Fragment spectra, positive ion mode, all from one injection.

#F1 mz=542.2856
peak_mz:165.0656 | ab:20 | ann:C8H9N2O2+; peak_mz:181.0605 | ab:14 | ann:C8H9N2O3+; peak_mz:183.0761 | ab:71 | ann:C8H11N2O3+; peak_mz:184.0795 | ab:5; peak_mz:275.1639 | ab:9 | ann:C17H23O3+; peak_mz:293.1743 | ab:15 | ann:C17H25O4+; peak_mz:316.2267 | ab:6 | ann:C20H30NO2+; peak_mz:318.2059 | ab:25 | ann:C19H28NO3+; peak_mz:319.2092 | ab:5; peak_mz:342.2059 | ab:15 | ann:C21H28NO3+; peak_mz:360.2163 | ab:100 | ann:C21H30NO4+ (C8H10N2O3 lost); peak_mz:361.2197 | ab:23; peak_mz:524.2742 | ab:36 | ann:C29H38N3O6+ (H2O lost); peak_mz:525.2776 | ab:12
Annotation: Tentative composition C29H40N3O7+. (p = 0.78).

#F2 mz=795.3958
peak_mz:339.1700 | ab:35 | ann:C20H23N2O3+; peak_mz:340.1732 | ab:8; peak_mz:437.2462 | ab:6 | ann:C31H33O2+; peak_mz:469.2351 | ab:11 | ann:C29H31N3O3+•; peak_mz:526.2695 | ab:5 | ann:C32H36N3O4+; peak_mz:704.3567 | ab:100 | ann:C44H50NO7+ (CH5N3O2 lost); peak_mz:705.3604 | ab:47; peak_mz:706.3655 | ab:10; peak_mz:721.3609 | ab:6; peak_mz:735.3755 | ab:24; peak_mz:736.3826 | ab:98; peak_mz:737.3860 | ab:43; peak_mz:738.3882 | ab:8; peak_mz:788.8351 | ab:4
Annotation: Ion C45H55N4O9+, likely [M+H]+ of C45H54N4O9; structure open. Likely class: Vinca alkaloids. (p = 0.79).
Structure candidates for C45H54N4O9 [M+H]+, most likely first: CCC1=CC2CC(C(=O)OC)(c3cc4c(cc3OC)N(C)C3C(O)(C(=O)OC)C(OC(C)=O)C5(CC)C=CCN6CCC43C65)c3[nH]c4ccccc4c3C[N+]([O-])(C1)C2 (8%) | CCC1(O)CC2CC(C(=O)OC)(c3cc4c(cc3OC)NC3C(O)(C(=O)OC)C(OC(C)=O)C5(CC)C=CCN6CCC43C65)C3=Nc4ccccc4C34CCN(C1)C24 (5%) | other (87%)

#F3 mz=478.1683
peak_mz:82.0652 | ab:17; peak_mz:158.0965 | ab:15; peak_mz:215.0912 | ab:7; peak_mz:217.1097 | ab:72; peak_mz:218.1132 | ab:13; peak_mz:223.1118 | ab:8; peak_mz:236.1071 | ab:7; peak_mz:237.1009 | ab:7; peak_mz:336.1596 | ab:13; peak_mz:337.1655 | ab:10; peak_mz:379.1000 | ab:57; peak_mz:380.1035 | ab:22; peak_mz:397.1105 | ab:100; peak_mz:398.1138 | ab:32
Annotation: Low-mass fragments fit 158.0965 C11H12N+, 82.0652 C5H8N+.

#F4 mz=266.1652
peak_mz:239.1540 | ab:100 | ann:C16H19N2+ (HCN lost); peak_mz:240.1573 | ab:17
Annotation: Ion C17H20N3+, likely [M+H]+ of C17H19N3; structure open. (p = 0.72).

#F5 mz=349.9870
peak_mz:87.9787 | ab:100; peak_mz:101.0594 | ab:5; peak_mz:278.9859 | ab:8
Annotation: Likely inorganic or metal-containing ion. (p = 0.65).

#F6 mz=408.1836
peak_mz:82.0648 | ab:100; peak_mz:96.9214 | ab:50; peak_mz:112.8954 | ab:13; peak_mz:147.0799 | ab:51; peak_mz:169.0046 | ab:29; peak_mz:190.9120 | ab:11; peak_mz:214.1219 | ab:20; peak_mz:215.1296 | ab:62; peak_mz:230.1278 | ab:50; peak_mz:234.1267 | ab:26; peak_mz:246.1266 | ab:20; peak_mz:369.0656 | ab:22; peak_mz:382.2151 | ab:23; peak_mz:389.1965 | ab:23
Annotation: Low-mass fragments fit 147.0799 C10H11O+, 82.0648 C5H8N+. Candidate ion formulas, none certain: C24H27ClN3O+ (score 0.46, explains 53%).

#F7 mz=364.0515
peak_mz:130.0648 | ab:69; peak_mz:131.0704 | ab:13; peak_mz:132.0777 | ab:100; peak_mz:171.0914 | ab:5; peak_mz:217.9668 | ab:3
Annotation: Tentative composition C16H15ClN3O3S+.

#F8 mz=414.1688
peak_mz:97.0648 | ab:6 | ann:C6H9O+ from *C#CCC(C)(C)O; peak_mz:151.0991 | ab:17 | ann:C6H16ClN2+; peak_mz:168.1018 | ab:26; peak_mz:282.1349 | ab:7 | ann:C15H16N5O+ (C6H9ClO lost); peak_mz:318.1115 | ab:100 | ann:C15H17ClN5O+ from *c1cn(Cc2ncc(C)c(OC)c2C)c2nc(N)nc(Cl)c12; peak_mz:319.1145 | ab:16; peak_mz:320.1086 | ab:23; peak_mz:320.1504 | ab:7 | ann:C18H18N5O+ (C3H7ClO lost); peak_mz:356.1271 | ab:39 | ann:C18H19ClN5O+ from *CC#Cc1cn(Cc2ncc(C)c(OC)c2C)c2nc(N)nc(Cl)c12; peak_mz:357.1302 | ab:7; peak_mz:358.1245 | ab:9; peak_mz:360.1817 | ab:9 | ann:C21H22N5O+ (H3ClO lost); peak_mz:378.1923 | ab:24 | ann:C21H24N5O2+ (HCl lost); peak_mz:396.1584 | ab:16 | ann:C21H23ClN5O+ (H2O lost)
Annotation: [M+H]+ of C21H24ClN5O2, probably COc1c(C)cnc(Cn2cc(C#CCC(C)(C)O)c3c(Cl)nc(N)nc32)c1C. (p = 0.71).
Structure candidates for C21H24ClN5O2 [M+H]+, most likely first: COc1c(C)cnc(Cn2cc(C#CCC(C)(C)O)c3c(Cl)nc(N)nc32)c1C (71%) | other (29%)

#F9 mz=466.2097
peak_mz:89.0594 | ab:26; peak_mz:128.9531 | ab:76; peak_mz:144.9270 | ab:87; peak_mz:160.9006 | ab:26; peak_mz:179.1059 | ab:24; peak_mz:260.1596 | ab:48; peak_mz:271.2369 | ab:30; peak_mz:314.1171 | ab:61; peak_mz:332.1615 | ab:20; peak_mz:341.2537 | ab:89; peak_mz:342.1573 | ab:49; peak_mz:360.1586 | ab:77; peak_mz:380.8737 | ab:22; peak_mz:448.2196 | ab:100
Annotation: Low-mass fragments fit 89.0594 C4H9O2+. Often a marker: 89.0594 (polyethylene glycol unit); isomers are possible.

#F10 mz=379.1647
peak_mz:131.0489 | ab:12 | ann:C9H7O+; peak_mz:156.0441 | ab:3; peak_mz:177.0542 | ab:19 | ann:C10H9O3+; peak_mz:179.0775 | ab:9; peak_mz:266.0806 | ab:27 | ann:C16H12NO3+ (C6H11NO lost); peak_mz:267.0840 | ab:5; peak_mz:308.1274 | ab:100 | ann:C19H18NO3+ (C3H5NO lost); peak_mz:309.1307 | ab:21; peak_mz:310.1339 | ab:2; peak_mz:339.1069 | ab:2
Annotation: Tentative composition C22H23N2O4+. (p = 0.61).

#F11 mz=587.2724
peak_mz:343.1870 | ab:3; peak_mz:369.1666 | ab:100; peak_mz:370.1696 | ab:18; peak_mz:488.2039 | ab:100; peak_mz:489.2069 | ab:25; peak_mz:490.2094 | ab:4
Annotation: Candidate ion formulas, none certain: C32H40N2NaO7+ (score 0.40, explains 73%).

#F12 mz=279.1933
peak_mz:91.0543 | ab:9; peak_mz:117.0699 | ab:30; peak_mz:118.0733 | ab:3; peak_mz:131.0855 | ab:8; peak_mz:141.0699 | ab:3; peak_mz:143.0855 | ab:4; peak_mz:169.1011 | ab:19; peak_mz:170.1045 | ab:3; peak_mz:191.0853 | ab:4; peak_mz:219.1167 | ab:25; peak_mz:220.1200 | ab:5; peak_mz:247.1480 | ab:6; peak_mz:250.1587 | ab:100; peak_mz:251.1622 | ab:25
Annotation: Composition C20H24N+; not identified further. Likely class: Anthracenes. What was isolated is the M+1 isotope of that ion. (p = 0.97).

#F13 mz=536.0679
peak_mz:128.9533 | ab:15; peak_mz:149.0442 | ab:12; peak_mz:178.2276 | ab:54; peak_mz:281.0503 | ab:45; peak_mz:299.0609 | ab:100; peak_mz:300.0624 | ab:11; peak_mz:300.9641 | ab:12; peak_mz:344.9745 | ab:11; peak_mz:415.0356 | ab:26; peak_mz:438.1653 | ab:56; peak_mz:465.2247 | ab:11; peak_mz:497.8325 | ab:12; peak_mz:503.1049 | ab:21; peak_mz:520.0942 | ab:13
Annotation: Low-mass fragments fit 149.0442 C5H9O5+.

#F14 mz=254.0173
peak_mz:98.0600 | ab:10 | ann:C5H8NO+ (C6H5Br lost); peak_mz:182.9438 | ab:100 | ann:C7H4BrO+ (C4H9N lost); peak_mz:183.9448 | ab:7; peak_mz:184.9418 | ab:67
Annotation: [M+H]+ of C11H12BrNO; best candidate, uncertain: 2-(2-bromophenyl)-4,4-dimethyl-4,5-dihydrooxazole, CC1(C)COC(c2ccccc2Br)=N1. (p = 0.51).
Structure candidates for C11H12BrNO [M+H]+, most likely first: 2-(2-bromophenyl)-4,4-dimethyl-4,5-dihydrooxazole, CC1(C)COC(c2ccccc2Br)=N1 (51%) | other (49%)

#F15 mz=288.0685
peak_mz:238.0860 | ab:4 | ann:C15H12NO2+ (H2OS lost); peak_mz:240.0651 | ab:3; peak_mz:240.1016 | ab:16 | ann:C15H14NO2+ (OS lost); peak_mz:241.1051 | ab:3; peak_mz:256.0424 | ab:42 | ann:C14H10NO2S+ (CH4O lost); peak_mz:256.1032 | ab:6; peak_mz:257.0457 | ab:7; peak_mz:258.0292 | ab:37; peak_mz:259.0249 | ab:5; peak_mz:270.0579 | ab:4 | ann:C15H12NO2S+ (H2O lost); peak_mz:271.0637 | ab:3; peak_mz:273.0451 | ab:100 | ann:C14H11NO3S+•; peak_mz:274.0483 | ab:15; peak_mz:275.0410 | ab:3
Annotation: Tentative composition C15H14NO3S+. (p = 0.73).

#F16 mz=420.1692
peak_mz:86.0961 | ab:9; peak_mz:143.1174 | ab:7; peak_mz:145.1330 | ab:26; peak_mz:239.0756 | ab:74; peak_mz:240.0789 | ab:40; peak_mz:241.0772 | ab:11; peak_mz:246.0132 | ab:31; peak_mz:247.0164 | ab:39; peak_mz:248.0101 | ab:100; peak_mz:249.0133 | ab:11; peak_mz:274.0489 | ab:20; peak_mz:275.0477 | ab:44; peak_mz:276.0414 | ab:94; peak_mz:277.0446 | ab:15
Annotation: Low-mass fragments fit 145.1330 C7H17N2O+, 143.1174 C7H15N2O+, 86.0961 C5H12N+.

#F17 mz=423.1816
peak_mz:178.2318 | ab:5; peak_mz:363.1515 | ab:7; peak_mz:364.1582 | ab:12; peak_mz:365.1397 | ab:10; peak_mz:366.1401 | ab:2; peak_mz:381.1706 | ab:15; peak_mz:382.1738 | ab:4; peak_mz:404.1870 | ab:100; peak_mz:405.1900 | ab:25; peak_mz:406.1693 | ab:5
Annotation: Ion C26H23N4O2+, likely [M+H]+ of C26H22N4O2; structure open. Some main peaks are unassigned, so the spectrum may be mixed.

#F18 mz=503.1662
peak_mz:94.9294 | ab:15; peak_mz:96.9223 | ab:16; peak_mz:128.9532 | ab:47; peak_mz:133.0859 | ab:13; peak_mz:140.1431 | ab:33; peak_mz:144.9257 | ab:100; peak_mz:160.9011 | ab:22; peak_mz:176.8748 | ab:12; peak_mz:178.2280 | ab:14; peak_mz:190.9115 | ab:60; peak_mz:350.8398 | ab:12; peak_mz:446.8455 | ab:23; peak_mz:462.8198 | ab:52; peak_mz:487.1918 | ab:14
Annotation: Low-mass fragments fit 140.1431 C9H18N+, 133.0859 C6H13O3+.

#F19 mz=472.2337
peak_mz:158.9633 | ab:4; peak_mz:355.1548 | ab:6 | ann:C22H19N4O+ (C5H11NO2 lost); peak_mz:373.1650 | ab:100 | ann:C22H21N4O2+ (C5H9NO lost); peak_mz:374.1683 | ab:20; peak_mz:387.1808 | ab:7 | ann:C23H23N4O2+ (C4H7NO lost); peak_mz:388.1770 | ab:7 | ann:C22H22N5O2+ (C5H8O lost); peak_mz:425.1967 | ab:5 | ann:C26H25N4O2+ (CH5NO lost); peak_mz:427.2120 | ab:94 | ann:C26H27N4O2+ (CH3NO lost); peak_mz:428.2152 | ab:24; peak_mz:442.2233 | ab:6 | ann:C26H28N5O2+ (CH2O lost); peak_mz:444.2386 | ab:75 | ann:C26H30N5O2+ (CO lost); peak_mz:445.2418 | ab:21; peak_mz:454.2231 | ab:21 | ann:C27H28N5O2+ (H2O lost); peak_mz:455.2261 | ab:6
Annotation: Ion C27H30N5O3+, likely [M+H]+ of C27H29N5O3; structure open. (p = 0.77).

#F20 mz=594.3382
peak_mz:146.0186 | ab:16 | ann:C3H4N3O4+; peak_mz:164.0340 | ab:51 | ann:C8H6NO3+; peak_mz:182.0445 | ab:23 | ann:C8H8NO4+; peak_mz:183.1376 | ab:66 | ann:C11H19O2+; peak_mz:184.1445 | ab:8 | ann:C9H18N3O+; peak_mz:219.0760 | ab:10 | ann:C11H11N2O3+; peak_mz:247.0709 | ab:100 | ann:C12H11N2O4+; peak_mz:248.0645 | ab:17 | ann:C8H12N2O7+•; peak_mz:265.0814 | ab:68 | ann:C12H13N2O5+; peak_mz:266.0847 | ab:9; peak_mz:285.2055 | ab:37 | ann:C16H29O4+; peak_mz:286.2090 | ab:7; peak_mz:309.0452 | ab:34; peak_mz:310.0484 | ab:6
Annotation: Ion C30H48N3O9+, likely [M+NH4]+ of C30H44N2O9; structure open. Likely class: Benzene and substituted derivatives. (p = 0.79).

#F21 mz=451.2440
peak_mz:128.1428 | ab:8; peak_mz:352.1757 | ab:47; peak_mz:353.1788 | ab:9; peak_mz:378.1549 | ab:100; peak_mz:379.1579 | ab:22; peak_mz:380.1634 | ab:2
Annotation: Low-mass fragments fit 128.1428 C8H18N+. Candidate ion formulas, none certain: C23H35N2O7+ (score 0.16, explains 68%).

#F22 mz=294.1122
peak_mz:101.0587 | ab:7 | ann:C5H9O2+ (C13H7NO lost); peak_mz:104.0339 | ab:2; peak_mz:158.9636 | ab:9; peak_mz:251.0974 | ab:17; peak_mz:252.0988 | ab:2; peak_mz:266.1172 | ab:100 | ann:C17H16NO2+ (CO lost); peak_mz:267.1206 | ab:18; peak_mz:279.0927 | ab:15; peak_mz:280.0958 | ab:10 | ann:C17H14NO3+ (CH2 lost)
Annotation: Tentative composition C18H16NO3+. (p = 0.83).

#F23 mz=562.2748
peak_mz:98.0966 | ab:8 | ann:C6H12N+ from *C1CCN(C)CC1; peak_mz:448.1589 | ab:100 | ann:C21H21F3N5O3+ (C6H14N2 lost); peak_mz:449.1621 | ab:24; peak_mz:450.1650 | ab:3
Annotation: [M+H]+ of C27H34F3N7O3, probably COc1cc(C(=O)NC2CCN(C)CC2)c(F)cc1Nc1ncc2c(n1)N(C1CCCC1)CC(F)(F)C(=O)N2C. Likely class: Pyrimidodiazepines. (p = 0.81).
Structure candidates for C27H34F3N7O3 [M+H]+, most likely first: COc1cc(C(=O)NC2CCN(C)CC2)c(F)cc1Nc1ncc2c(n1)N(C1CCCC1)CC(F)(F)C(=O)N2C (81%) | other (19%)

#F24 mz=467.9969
peak_mz:208.9704 | ab:13 | ann:C8H6BrN2+; peak_mz:209.9846 | ab:3; peak_mz:210.9730 | ab:9; peak_mz:211.9760 | ab:3; peak_mz:224.9654 | ab:3; peak_mz:226.9632 | ab:2; peak_mz:236.9764 | ab:2; peak_mz:251.9999 | ab:100 | ann:C9H9BrN4+•; peak_mz:253.0031 | ab:9; peak_mz:253.9978 | ab:72 | ann:C7H4N5O4S+
Annotation: Tentative composition C16H15BrN5O5S+. (p = 0.65).
Structure candidates for C16H14BrN5O5S [M+H]+, most likely first: Cc1cc(O)c([N+](=O)[O-])cc1S(=O)(=O)N(C)N=Cc1cnc2ccc(Br)cn12 (in silico) (12%) | CN(N=Cc1cnc2ccc(Br)cn12)S(=O)(=O)c1cc([N+](=O)[O-])ccc1CO (in silico) (4%) | other (84%)

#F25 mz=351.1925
peak_mz:80.9471 | ab:3; peak_mz:84.0800 | ab:9 | ann:C5H10N+; peak_mz:99.0915 | ab:5 | ann:C5H11N2+; peak_mz:101.0609 | ab:21; peak_mz:267.1148 | ab:4; peak_mz:268.1188 | ab:50 | ann:C14H14N5O+ (C5H9N lost); peak_mz:269.1222 | ab:7; peak_mz:280.1189 | ab:9 | ann:C15H14N5O+ (C4H9N lost); peak_mz:320.1503 | ab:10 | ann:C18H18N5O+ (CH5N lost); peak_mz:321.1526 | ab:2; peak_mz:322.1659 | ab:100 | ann:C18H20N5O+ (CH3N lost); peak_mz:323.1691 | ab:18
Annotation: Ion C19H23N6O+, likely [M+H]+ of C19H22N6O; structure open. (p = 0.78).

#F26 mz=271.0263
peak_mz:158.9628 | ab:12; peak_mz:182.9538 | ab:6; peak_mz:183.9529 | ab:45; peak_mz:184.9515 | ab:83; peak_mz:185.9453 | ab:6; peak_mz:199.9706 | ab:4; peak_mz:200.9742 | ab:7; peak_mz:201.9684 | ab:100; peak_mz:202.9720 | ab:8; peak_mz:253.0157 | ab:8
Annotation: Likely inorganic or metal-containing ion. (p = 0.65).

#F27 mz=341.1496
peak_mz:81.0699 | ab:10 | ann:C6H9+; peak_mz:84.0808 | ab:12 | ann:C5H10N+; peak_mz:123.1168 | ab:95 | ann:C9H15+; peak_mz:140.1433 | ab:100; peak_mz:185.1072 | ab:89 | ann:C12H13N2+ (C7H8O4 lost); peak_mz:186.1106 | ab:11; peak_mz:203.1277 | ab:12; peak_mz:211.0888 | ab:30; peak_mz:267.1491 | ab:13 | ann:C17H19N2O+ (C2H2O3 lost); peak_mz:277.1291 | ab:39; peak_mz:279.1562 | ab:10; peak_mz:295.1441 | ab:18 | ann:C18H19N2O2+ (CH2O2 lost); peak_mz:297.1597 | ab:12 | ann:C18H21N2O2+ (CO2 lost); peak_mz:323.1390 | ab:17 | ann:C19H19N2O3+ (H2O lost)
Annotation: Tentative composition C19H21N2O4+. (p = 0.86).
Structure candidates for C19H20N2O4 [M+H]+, most likely first: CC1CC(C(=O)Nc2cccc(Nc3ccccc3)c2)OC1C(=O)O (5%) | CC1CC(C(=O)Nc2ccccc2Nc2ccccc2)OC1C(=O)O (3%) | Cc1ccc(-c2cccnc2)cc1NC(=O)C1CC(C)C(C(=O)O)O1 (3%) | other (89%)

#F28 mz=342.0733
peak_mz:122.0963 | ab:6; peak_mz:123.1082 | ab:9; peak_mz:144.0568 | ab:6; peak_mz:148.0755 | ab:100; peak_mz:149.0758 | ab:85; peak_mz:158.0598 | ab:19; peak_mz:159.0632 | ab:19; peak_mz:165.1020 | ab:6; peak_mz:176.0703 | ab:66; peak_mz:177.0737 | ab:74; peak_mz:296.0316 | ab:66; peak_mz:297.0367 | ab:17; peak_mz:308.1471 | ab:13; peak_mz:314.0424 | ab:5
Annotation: Precursor loses C2H6O to 296.0316. Low-mass fragments fit 165.1020 C9H13N2O+, 122.0963 C8H12N+.

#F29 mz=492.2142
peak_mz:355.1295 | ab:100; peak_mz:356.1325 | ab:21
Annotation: Candidate ion formulas, none certain: C25H35NO7P+ (score 0.59, explains 87%). Top candidate: [M+H]+ of C25H34NO7P.
